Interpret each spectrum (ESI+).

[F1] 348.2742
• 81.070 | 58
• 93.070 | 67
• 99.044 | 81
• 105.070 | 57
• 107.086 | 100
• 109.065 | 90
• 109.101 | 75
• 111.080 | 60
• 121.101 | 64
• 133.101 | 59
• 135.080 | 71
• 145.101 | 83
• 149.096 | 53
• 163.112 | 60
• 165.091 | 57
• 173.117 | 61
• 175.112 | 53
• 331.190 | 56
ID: Ion formula probably C18H38NO5+. A better scan would help confirm this. RT 4.4 min.
Assigned peaks: 175.112 C12H15O+; 173.117 C9H17O3+; 165.091 C10H13O2+; 163.112 C11H15O+; 149.096 C10H13O+; 145.101 C11H13+; 133.101 C10H13+; 111.080 C7H11O+; 109.101 C8H13+; 109.065 C7H9O+; 107.086 C8H11+; 105.070 C8H9+; 99.044 C5H7O2+; 93.070 C7H9+; 81.070 C6H9+

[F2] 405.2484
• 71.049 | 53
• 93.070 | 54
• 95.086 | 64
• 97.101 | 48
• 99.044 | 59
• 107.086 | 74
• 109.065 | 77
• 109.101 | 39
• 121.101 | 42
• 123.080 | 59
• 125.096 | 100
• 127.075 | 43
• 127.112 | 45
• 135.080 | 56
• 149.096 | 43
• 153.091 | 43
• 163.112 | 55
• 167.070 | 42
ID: C20H37O8+; most likely C20H36O8 as [M+H]+. No structure assigned. RT 4.4 min.
Assigned peaks: 167.070 C9H11O3+; 163.112 C11H15O+; 153.091 C9H13O2+; 149.096 C10H13O+; 127.112 C8H15O+; 127.075 C7H11O2+; 109.101 C8H13+; 109.065 C7H9O+; 107.086 C8H11+; 99.044 C5H7O2+; 97.101 C7H13+; 95.086 C7H11+; 93.070 C7H9+; 71.049 C4H7O+

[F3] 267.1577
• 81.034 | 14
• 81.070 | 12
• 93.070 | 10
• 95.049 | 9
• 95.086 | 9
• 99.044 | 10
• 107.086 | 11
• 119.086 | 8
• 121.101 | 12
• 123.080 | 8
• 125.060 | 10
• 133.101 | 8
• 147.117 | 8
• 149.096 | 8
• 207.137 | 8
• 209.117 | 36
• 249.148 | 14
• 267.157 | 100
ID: Precursor loses H2O to 249.148, C2H4O2 to 207.137. Fragments with one fitting formula: 149.096 C10H13O+, 147.117 C11H15+, 133.101 C10H13+, 125.060 C7H9O2+, 119.086 C9H11+, 107.086 C8H11+, 99.044 C5H7O2+, 95.086 C7H11+, 95.049 C6H7O+, 93.070 C7H9+, 81.070 C6H9+, 81.034 C5H5O+. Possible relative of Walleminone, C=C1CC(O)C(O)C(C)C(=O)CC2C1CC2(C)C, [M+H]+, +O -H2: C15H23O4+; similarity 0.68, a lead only. RT 4.4 min.

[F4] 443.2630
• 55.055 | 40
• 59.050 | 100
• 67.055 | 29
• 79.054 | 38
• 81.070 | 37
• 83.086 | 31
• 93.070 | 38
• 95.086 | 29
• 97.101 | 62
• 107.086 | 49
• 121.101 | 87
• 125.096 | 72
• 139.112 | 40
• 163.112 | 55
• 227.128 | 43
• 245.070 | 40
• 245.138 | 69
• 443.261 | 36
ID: Ion formula probably C23H39O8+. The call may need more than this one scan. RT 4.4 min.
Assigned peaks: 443.261 precursor; 245.138 C12H21O5+; 227.128 C12H19O4+; 163.112 C11H15O+; 139.112 C9H15O+; 107.086 C8H11+; 97.101 C7H13+; 95.086 C7H11+; 93.070 C7H9+; 83.086 C6H11+; 81.070 C6H9+; 79.054 C6H7+; 67.055 C5H7+; 59.050 C3H7O+; 55.055 C4H7+

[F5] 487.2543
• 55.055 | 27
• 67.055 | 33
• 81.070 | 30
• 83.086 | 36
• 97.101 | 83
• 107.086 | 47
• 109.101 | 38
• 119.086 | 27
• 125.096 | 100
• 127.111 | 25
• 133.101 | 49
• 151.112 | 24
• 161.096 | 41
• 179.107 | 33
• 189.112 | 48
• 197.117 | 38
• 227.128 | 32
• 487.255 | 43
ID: Fragments with one fitting formula: 151.112 C10H15O+, 133.101 C10H13+, 127.111 C8H15O+, 119.086 C9H11+, 109.101 C8H13+, 107.086 C8H11+, 97.101 C7H13+, 83.086 C6H11+, 81.070 C6H9+, 67.055 C5H7+. Ranked ion formulas (unconfirmed): C24H39O10+, score 0.24. RT 4.4 min.

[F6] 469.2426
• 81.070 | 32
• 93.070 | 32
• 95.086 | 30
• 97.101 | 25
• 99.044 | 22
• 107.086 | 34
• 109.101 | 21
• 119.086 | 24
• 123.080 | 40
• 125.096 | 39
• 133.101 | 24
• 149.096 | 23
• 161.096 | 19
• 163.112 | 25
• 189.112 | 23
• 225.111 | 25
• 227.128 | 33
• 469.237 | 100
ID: Ranked ion formulas (unconfirmed): C24H37O9+, score 0.87. If C24H37O9+: fragment formulas: 227.128 C12H19O4+, 189.112 C9H17O4+, 163.112 C11H15O+, 161.096 C11H13O+, 149.096 C10H13O+, 133.101 C10H13+, 119.086 C9H11+, 109.101 C8H13+, 107.086 C8H11+, 99.044 C5H7O2+, 97.101 C7H13+, 95.086 C7H11+, 93.070 C7H9+, 81.070 C6H9+. RT 4.4 min.

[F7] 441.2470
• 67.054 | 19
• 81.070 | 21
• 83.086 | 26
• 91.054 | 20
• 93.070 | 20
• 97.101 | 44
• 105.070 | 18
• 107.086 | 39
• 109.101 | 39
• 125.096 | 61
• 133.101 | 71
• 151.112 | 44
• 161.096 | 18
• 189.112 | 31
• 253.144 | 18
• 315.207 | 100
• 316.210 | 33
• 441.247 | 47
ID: Ion formula probably C23H37O8+. Another ion of the same compound would help confirm this. RT 4.4 min.
Assigned peaks: 441.247 precursor; 253.144 C14H21O4+; 189.112 C9H17O4+; 161.096 C11H13O+; 151.112 C10H15O+; 133.101 C10H13+; 109.101 C8H13+; 107.086 C8H11+; 105.070 C8H9+; 97.101 C7H13+; 93.070 C7H9+; 91.054 C7H7+; 83.086 C6H11+; 81.070 C6H9+; 67.054 C5H7+

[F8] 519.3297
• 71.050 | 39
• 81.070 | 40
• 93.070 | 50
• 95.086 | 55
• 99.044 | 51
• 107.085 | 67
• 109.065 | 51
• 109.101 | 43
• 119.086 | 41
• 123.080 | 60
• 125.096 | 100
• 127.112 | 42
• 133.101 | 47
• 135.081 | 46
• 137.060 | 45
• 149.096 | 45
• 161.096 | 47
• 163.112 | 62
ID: C30H47O7+; most likely C30H46O7 as [M+H]+. No structure assigned. RT 4.5 min.
Structure candidates for C30H46O7 [M+H]+, most likely first: Cucurbitacin F, CC(C)(O)C=CC(=O)C(C)(O)C1C(O)CC2(C)C3CC=C4C(CC(O)C(O)C4(C)C)C3(C)C(=O)CC12C, p=0.13; none of these, p=0.87
Assigned peaks: 163.112 C11H15O+; 161.096 C11H13O+; 149.096 C10H13O+; 137.060 C8H9O2+; 133.101 C10H13+; 127.112 C8H15O+; 119.086 C9H11+; 109.101 C8H13+; 109.065 C7H9O+; 107.085 C8H11+; 99.044 C5H7O2+; 95.086 C7H11+; 93.070 C7H9+; 81.070 C6H9+; 71.050 C4H7O+

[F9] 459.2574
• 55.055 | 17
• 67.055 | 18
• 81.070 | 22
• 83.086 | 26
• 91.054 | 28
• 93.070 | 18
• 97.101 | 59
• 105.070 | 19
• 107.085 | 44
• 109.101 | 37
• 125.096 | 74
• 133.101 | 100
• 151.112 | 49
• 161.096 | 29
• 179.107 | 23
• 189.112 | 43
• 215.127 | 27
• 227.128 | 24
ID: Ion formula probably C23H39O9+. RT 4.5 min.
Assigned peaks: 227.128 C12H19O4+; 215.127 C11H19O4+; 189.112 C9H17O4+; 179.107 C11H15O2+; 161.096 C11H13O+; 151.112 C10H15O+; 133.101 C10H13+; 109.101 C8H13+; 107.085 C8H11+; 105.070 C8H9+; 97.101 C7H13+; 93.070 C7H9+; 91.054 C7H7+; 83.086 C6H11+; 81.070 C6H9+; 67.055 C5H7+; 55.055 C4H7+

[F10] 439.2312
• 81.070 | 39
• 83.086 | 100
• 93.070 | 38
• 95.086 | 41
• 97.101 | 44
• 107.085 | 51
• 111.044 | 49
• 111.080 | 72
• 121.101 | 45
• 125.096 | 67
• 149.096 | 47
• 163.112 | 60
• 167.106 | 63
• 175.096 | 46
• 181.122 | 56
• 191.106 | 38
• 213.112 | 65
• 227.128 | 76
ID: Fragments with one fitting formula: 163.112 C11H15O+, 149.096 C10H13O+, 111.080 C7H11O+, 111.044 C6H7O2+, 107.085 C8H11+, 97.101 C7H13+, 95.086 C7H11+, 93.070 C7H9+, 83.086 C6H11+, 81.070 C6H9+. Ranked ion formulas (unconfirmed): C23H35O8+, score 0.39. RT 4.5 min.

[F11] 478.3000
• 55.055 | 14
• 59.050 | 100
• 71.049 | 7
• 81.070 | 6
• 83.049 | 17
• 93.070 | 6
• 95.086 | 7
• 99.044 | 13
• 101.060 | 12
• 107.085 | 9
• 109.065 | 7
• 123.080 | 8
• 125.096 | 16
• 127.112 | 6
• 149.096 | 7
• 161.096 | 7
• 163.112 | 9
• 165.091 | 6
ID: C23H44NO9+; most likely C23H40O9 as [M+NH4]+. No structure assigned. RT 4.5 min.
Assigned peaks: 165.091 C10H13O2+; 163.112 C11H15O+; 161.096 C11H13O+; 149.096 C10H13O+; 127.112 C8H15O+; 109.065 C7H9O+; 107.085 C8H11+; 101.060 C5H9O2+; 99.044 C5H7O2+; 95.086 C7H11+; 93.070 C7H9+; 83.049 C5H7O+; 81.070 C6H9+; 71.049 C4H7O+; 59.050 C3H7O+; 55.055 C4H7+

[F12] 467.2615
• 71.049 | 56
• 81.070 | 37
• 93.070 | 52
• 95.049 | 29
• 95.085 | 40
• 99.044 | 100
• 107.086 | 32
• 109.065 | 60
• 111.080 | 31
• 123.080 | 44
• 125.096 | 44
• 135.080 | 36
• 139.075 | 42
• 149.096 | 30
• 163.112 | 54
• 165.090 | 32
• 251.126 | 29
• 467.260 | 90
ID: Ion formula probably C23H40NaO8+. Another ion of the same compound would help confirm this. RT 4.5 min.
Assigned peaks: 467.260 precursor; 251.126 C12H20NaO4+; 163.112 C11H15O+; 149.096 C10H13O+; 139.075 C8H11O2+; 111.080 C7H11O+; 109.065 C7H9O+; 107.086 C8H11+; 99.044 C5H7O2+; 95.085 C7H11+; 95.049 C6H7O+; 93.070 C7H9+; 81.070 C6H9+; 71.049 C4H7O+

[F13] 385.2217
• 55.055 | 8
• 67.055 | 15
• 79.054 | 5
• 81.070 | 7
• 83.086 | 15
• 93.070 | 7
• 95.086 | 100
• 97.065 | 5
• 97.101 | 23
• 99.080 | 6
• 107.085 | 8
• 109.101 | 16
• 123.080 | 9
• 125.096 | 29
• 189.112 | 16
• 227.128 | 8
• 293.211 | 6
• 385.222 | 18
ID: Ion formula probably C20H33O7+. A better scan would help confirm this. RT 4.5 min.
Assigned peaks: 385.222 precursor; 293.211 C18H29O3+ (loss of C2H4O4); 227.128 C12H19O4+; 189.112 C9H17O4+; 109.101 C8H13+; 107.085 C8H11+; 99.080 C6H11O+; 97.101 C7H13+; 97.065 C6H9O+; 95.086 C7H11+; 93.070 C7H9+; 83.086 C6H11+; 81.070 C6H9+; 79.054 C6H7+; 67.055 C5H7+; 55.055 C4H7+

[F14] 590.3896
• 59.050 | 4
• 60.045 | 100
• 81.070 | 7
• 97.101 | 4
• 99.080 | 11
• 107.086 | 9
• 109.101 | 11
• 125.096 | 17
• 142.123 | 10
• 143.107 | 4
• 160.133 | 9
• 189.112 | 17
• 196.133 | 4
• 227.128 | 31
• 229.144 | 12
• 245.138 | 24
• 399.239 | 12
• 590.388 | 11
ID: Ranked ion formulas (unconfirmed): C30H56NO10+, score 0.73. If C30H56NO10+: fragments: 245.138 C12H21O5+, 229.144 C12H21O4+, 227.128 C12H19O4+, 189.112 C9H17O4+, 160.133 C8H18NO2+, 109.101 C8H13+, 107.086 C8H11+, 99.080 C6H11O+, 81.070 C6H9+. RT 4.5 min.

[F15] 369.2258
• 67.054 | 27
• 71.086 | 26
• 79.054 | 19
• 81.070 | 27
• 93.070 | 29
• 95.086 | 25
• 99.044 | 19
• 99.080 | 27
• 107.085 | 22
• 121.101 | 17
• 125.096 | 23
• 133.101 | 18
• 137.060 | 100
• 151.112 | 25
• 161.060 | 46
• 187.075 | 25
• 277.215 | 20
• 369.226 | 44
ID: Ion formula probably C20H33O6+. Another ion of the same compound would help confirm this. RT 4.5 min.
Assigned peaks: 369.226 precursor; 277.215 C18H29O2+ (loss of C2H4O4); 187.075 C12H11O2+; 161.060 C10H9O2+; 151.112 C10H15O+; 137.060 C8H9O2+; 133.101 C10H13+; 107.085 C8H11+; 99.080 C6H11O+; 99.044 C5H7O2+; 95.086 C7H11+; 93.070 C7H9+; 81.070 C6H9+; 79.054 C6H7+; 71.086 C5H11+; 67.054 C5H7+

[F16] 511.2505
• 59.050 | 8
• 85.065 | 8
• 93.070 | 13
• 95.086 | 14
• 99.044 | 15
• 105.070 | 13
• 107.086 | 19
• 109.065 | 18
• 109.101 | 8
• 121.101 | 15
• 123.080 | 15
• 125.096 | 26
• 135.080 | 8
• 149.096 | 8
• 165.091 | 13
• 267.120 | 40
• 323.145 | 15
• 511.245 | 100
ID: Fragments with one fitting formula: 149.096 C10H13O+, 109.101 C8H13+, 109.065 C7H9O+, 107.086 C8H11+, 105.070 C8H9+, 99.044 C5H7O2+, 95.086 C7H11+, 93.070 C7H9+, 85.065 C5H9O+, 59.050 C3H7O+. Ranked ion formulas (unconfirmed): C30H39O5S+, score 0.23; C24H40NaO10+, score 0.23. RT 4.5 min.

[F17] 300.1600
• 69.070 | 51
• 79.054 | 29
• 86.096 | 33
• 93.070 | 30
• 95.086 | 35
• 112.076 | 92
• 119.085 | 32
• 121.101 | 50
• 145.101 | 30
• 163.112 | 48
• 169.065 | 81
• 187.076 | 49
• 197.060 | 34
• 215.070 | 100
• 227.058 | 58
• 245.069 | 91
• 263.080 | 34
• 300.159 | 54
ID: C18H22NO3+; most likely C18H21NO3 as [M+H]+. No structure assigned. A better scan would help confirm this. RT 4.5 min.
Structure candidates for C18H21NO3 [M+H]+, most likely first: O=C(C=CC=CC=Cc1ccc(O)c(O)c1)N1CCCCC1, p=0.36; O=C(CC=CC=Cc1ccc2c(c1)OCO2)N1CCCCC1, p=0.07; none of these, p=0.57
Assigned peaks: 300.159 precursor; 215.070 C13H11O3+ (loss of C5H11N); 197.060 C13H9O2+; 187.076 C12H11O2+; 169.065 C12H9O+; 163.112 C11H15O+; 145.101 C11H13+; 119.085 C9H11+; 112.076 C6H10NO+; 95.086 C7H11+; 93.070 C7H9+; 86.096 C5H12N+; 79.054 C6H7+; 69.070 C5H9+

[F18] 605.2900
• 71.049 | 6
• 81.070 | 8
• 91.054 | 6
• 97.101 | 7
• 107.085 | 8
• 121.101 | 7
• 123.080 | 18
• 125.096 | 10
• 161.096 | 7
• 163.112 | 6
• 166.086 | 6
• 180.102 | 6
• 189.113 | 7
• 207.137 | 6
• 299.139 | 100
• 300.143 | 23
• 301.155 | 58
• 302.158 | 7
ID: Fragments with one fitting formula: 166.086 C9H12NO2+, 107.085 C8H11+, 97.101 C7H13+, 91.054 C7H7+, 81.070 C6H9+, 71.049 C4H7O+. RT 4.5 min.

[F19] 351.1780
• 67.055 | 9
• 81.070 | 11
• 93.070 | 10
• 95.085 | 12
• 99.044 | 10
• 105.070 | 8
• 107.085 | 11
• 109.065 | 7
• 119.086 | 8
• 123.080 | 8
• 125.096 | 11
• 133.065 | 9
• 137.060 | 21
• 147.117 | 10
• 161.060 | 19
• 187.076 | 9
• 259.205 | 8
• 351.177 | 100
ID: Fragments with one fitting formula: 147.117 C11H15+, 137.060 C8H9O2+, 119.086 C9H11+, 109.065 C7H9O+, 107.085 C8H11+, 105.070 C8H9+, 99.044 C5H7O2+, 95.085 C7H11+, 93.070 C7H9+, 81.070 C6H9+, 67.055 C5H7+. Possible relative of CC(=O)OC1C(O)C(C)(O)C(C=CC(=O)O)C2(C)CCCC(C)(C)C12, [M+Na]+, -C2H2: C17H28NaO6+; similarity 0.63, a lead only. RT 4.5 min.

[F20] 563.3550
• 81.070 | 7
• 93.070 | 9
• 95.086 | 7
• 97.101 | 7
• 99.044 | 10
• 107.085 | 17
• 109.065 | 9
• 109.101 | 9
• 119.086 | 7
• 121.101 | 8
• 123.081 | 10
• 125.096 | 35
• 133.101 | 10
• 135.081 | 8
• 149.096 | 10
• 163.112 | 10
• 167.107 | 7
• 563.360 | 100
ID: Fragments with one fitting formula: 167.107 C10H15O2+, 163.112 C11H15O+, 149.096 C10H13O+, 133.101 C10H13+, 119.086 C9H11+, 109.101 C8H13+, 109.065 C7H9O+, 107.085 C8H11+, 99.044 C5H7O2+, 97.101 C7H13+, 95.086 C7H11+, 93.070 C7H9+, 81.070 C6H9+. Ranked ion formulas (unconfirmed): C30H52NaO8+, score 0.25. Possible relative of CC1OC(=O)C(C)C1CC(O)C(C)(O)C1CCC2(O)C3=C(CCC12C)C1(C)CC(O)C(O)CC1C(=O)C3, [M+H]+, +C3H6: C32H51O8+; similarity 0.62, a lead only. RT 4.5 min.

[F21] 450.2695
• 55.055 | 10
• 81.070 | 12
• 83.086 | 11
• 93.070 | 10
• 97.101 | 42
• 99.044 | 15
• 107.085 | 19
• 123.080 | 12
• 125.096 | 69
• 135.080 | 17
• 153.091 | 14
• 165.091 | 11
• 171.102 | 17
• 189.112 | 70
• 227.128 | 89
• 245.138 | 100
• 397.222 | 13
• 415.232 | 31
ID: Ion formula probably C21H40NO9+. RT 4.6 min.
Assigned peaks: 415.232 C21H35O8+ (loss of H2O + NH3); 397.222 C21H33O7+ (loss of 2 H2O + NH3); 245.138 C12H21O5+; 227.128 C12H19O4+; 189.112 C9H17O4+; 171.102 C9H15O3+; 165.091 C10H13O2+; 153.091 C9H13O2+; 107.085 C8H11+; 99.044 C5H7O2+; 97.101 C7H13+; 93.070 C7H9+; 83.086 C6H11+; 81.070 C6H9+; 55.055 C4H7+

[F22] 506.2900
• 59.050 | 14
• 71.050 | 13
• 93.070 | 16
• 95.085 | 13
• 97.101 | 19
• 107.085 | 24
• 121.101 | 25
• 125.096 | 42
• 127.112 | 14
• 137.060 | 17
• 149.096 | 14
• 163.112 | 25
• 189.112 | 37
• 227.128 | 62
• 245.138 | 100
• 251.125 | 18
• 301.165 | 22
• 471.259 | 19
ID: Ranked ion formulas (unconfirmed): C31H40NO5+, score 0.66. If C31H40NO5+: assigned ions: 245.138 C12H21O5+, 227.128 C12H19O4+, 189.112 C9H17O4+, 163.112 C11H15O+, 149.096 C10H13O+, 137.060 C8H9O2+, 127.112 C8H15O+, 107.085 C8H11+, 97.101 C7H13+, 95.085 C7H11+, 93.070 C7H9+, 71.050 C4H7O+, 59.050 C3H7O+. RT 4.6 min.

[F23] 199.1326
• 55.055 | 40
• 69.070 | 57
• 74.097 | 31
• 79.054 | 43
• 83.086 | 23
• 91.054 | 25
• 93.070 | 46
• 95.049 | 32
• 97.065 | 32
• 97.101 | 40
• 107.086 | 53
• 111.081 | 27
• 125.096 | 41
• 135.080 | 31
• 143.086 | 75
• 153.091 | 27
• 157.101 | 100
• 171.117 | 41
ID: Composition C11H19O3+; not identified further. RT 4.6 min.
Assigned peaks: 153.091 C9H13O2+ (loss of C2H6O); 111.081 C7H11O+ (loss of C4H8O2); 107.086 C8H11+ (loss of C3H8O3); 97.101 C7H13+; 97.065 C6H9O+; 95.049 C6H7O+; 93.070 C7H9+; 91.054 C7H7+; 83.086 C6H11+; 79.054 C6H7+; 69.070 C5H9+; 55.055 C4H7+

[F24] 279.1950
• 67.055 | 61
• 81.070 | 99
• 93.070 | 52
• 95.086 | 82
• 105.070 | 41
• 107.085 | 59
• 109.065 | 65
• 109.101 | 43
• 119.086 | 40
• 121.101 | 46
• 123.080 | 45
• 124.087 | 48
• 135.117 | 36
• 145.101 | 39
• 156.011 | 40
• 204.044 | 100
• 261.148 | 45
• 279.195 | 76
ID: Composition C17H27O3+; not identified further. RT 4.6 min.
Assigned peaks: 279.195 precursor; 145.101 C11H13+; 135.117 C10H15+; 119.086 C9H11+; 109.101 C8H13+; 109.065 C7H9O+; 107.085 C8H11+; 105.070 C8H9+; 95.086 C7H11+; 93.070 C7H9+; 81.070 C6H9+; 67.055 C5H7+

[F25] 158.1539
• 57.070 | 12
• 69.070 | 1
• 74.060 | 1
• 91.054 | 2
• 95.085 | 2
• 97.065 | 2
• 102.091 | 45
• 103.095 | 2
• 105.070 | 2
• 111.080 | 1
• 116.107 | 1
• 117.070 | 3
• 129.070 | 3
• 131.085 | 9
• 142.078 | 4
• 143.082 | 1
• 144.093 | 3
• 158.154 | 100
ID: Ion formula probably C9H20NO+. The call may need more than this one scan. RT 4.6 min.
Assigned peaks: 158.154 precursor; 102.091 C5H12NO+ (loss of C4H8); 95.085 C7H11+ (loss of C2H9NO); 57.070 C4H9+

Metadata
Sample origin: Homo sapiens
Mass spectrometer: Q Exactive
Treatment: sleep restriction/sleep loss
Material: stool
Extract: ethanol-water (9:1)
Time: visit 2
Method: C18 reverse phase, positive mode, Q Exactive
Dataset: ONR Primary - Stool
Tags: metabolomics, GNPS, Humans, Sleep
